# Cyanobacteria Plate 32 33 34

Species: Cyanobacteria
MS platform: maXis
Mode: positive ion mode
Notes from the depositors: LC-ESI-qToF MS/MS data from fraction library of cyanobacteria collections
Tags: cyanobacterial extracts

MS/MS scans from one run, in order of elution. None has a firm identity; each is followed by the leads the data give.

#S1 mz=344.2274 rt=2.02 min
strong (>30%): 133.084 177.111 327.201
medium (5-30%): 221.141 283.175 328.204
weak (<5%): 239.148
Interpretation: [M+NH4]+ of C14H30O8, probably heptaethylene glycol, OCCOCCOCCOCCOCCOCCOCCO. Likely class: Organooxygen compounds. Estimated probability 0.72.
Peak formulas, by exact mass: 327.201 C14H31O8+ (NH3 lost); 283.175 C12H27O7+ (C2H7NO lost); 239.148 C10H23O6+; 177.111 C8H17O4+
Candidates for C14H30O8 [M+NH4]+, with the chance of each: heptaethylene glycol, OCCOCCOCCOCCOCCOCCOCCO (0.72); other (0.28)

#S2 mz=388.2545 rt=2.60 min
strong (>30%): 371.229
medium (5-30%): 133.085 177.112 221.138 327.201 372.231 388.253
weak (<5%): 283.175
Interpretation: [M+NH4]+ of C16H34O9, probably Octaethylene glycol, OCCOCCOCCOCCOCCOCCOCCOCCO. Likely class: Organooxygen compounds. Estimated probability 0.89.
Peak formulas, by exact mass: 388.253 C16H38NO9+ precursor; 371.229 C16H35O9+ (NH3 lost); 327.201 C14H31O8+ (C2H7NO lost); 283.175 C12H27O7+; 177.112 C8H17O4+; 133.085 C6H13O3+
Candidates for C16H34O9 [M+NH4]+, with the chance of each: Octaethylene glycol, OCCOCCOCCOCCOCCOCCOCCOCCO (0.89); other (0.11)

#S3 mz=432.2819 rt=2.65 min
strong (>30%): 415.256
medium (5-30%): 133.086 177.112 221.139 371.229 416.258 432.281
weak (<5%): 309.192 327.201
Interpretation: [M+NH4]+ of C18H38O10, probably Nonaethylene glycol, OCCOCCOCCOCCOCCOCCOCCOCCOCCO. Likely class: Organooxygen compounds. Estimated probability 0.86.
Peak formulas, by exact mass: 432.281 C18H42NO10+ precursor; 415.256 C18H39O10+ (NH3 lost); 371.229 C16H35O9+ (C2H7NO lost); 327.201 C14H31O8+; 221.139 C10H21O5+; 177.112 C8H17O4+; 133.086 C6H13O3+
Candidates for C18H38O10 [M+NH4]+, with the chance of each: Nonaethylene glycol, OCCOCCOCCOCCOCCOCCOCCOCCOCCO (0.86); other (0.14)

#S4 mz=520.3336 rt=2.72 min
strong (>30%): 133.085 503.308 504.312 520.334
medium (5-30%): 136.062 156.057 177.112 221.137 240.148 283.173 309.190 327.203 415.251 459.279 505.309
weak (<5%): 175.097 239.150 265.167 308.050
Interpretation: [M+NH4]+ of C22H46O12, probably undecaethylene glycol, OCCOCCOCCOCCOCCOCCOCCOCCOCCOCCOCCO. Likely class: Organooxygen compounds. Estimated probability 0.83.
Peak formulas, by exact mass: 520.334 C22H50NO12+ precursor; 503.308 C22H47O12+ (NH3 lost); 459.279 C20H43O11+ (C2H7NO lost); 415.251 C18H39O10+; 327.203 C14H31O8+; 239.150 C10H23O6+; 221.137 C10H21O5+; 177.112 C8H17O4+; 175.097 C8H15O4+; 133.085 C6H13O3+
Candidates for C22H46O12 [M+NH4]+, with the chance of each: undecaethylene glycol, OCCOCCOCCOCCOCCOCCOCCOCCOCCOCCOCCO (0.83); other (0.17)

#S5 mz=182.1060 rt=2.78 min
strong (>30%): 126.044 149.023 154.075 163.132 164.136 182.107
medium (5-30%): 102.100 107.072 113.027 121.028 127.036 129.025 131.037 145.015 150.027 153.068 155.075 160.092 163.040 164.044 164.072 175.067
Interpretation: Losses from the precursor: C2H4 to 154.075, C4H8 to 126.044. No confident formula. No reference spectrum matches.

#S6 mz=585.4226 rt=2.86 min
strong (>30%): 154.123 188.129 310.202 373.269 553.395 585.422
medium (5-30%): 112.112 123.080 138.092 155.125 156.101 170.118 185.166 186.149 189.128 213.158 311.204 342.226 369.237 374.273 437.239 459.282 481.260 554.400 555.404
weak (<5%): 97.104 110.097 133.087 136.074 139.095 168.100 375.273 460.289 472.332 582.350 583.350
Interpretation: [M+H]+ of C30H56N4O7; a weak lead is CCC(C)C(C(CC(=O)N1CCCC1C(OC)C(C)C(=O)O)OC)N(C)C(=O)C(NC(=O)C(NC)C(C)C)C(C)C or something close to it. Likely class: Peptidomimetics. Estimated probability 0.52.
Peak formulas, by exact mass: 585.422 C30H57N4O7+ precursor; 553.395 C29H53N4O6+ (CH4O lost); 459.282 C21H39N4O7+; 373.269 C19H37N2O5+; 369.237 C19H33N2O5+; 310.202 C17H28NO4+; 189.128 C13H17O+; 188.129 C9H18NO3+; 186.149 C10H20NO2+; 170.118 C9H16NO2+; 156.101 C8H14NO2+; 154.123 C9H16NO+; 138.092 C8H12NO+; 123.080 C8H11O+; 112.112 C7H14N+; 110.097 C7H12N+
Candidates for C30H56N4O7 [M+H]+, with the chance of each: CCC(C)C(C(CC(=O)N1CCCC1C(OC)C(C)C(=O)O)OC)N(C)C(=O)C(NC(=O)C(NC)C(C)C)C(C)C (0.41); CCC(C)C(C(CC(=O)N1CCCC1C(OC)C(C)C(=O)O)OC)N(C)C(=O)C(NC(=O)C(C)(C)N(C)C)C(C)C (0.05); other (0.54)

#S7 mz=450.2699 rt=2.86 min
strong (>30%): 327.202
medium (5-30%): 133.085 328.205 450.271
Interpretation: Formula candidates: C25H40NO4S+ (score 0.09, explains 81%). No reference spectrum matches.

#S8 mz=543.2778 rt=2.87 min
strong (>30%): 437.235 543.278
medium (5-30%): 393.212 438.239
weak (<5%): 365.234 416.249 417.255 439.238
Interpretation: Best ion formula, uncertain: C30H40N4NaO2S+. Estimated probability 0.50.
Peak formulas, by exact mass: 543.278 C30H40N4NaO2S+ precursor; 393.212 C23H29N4S+
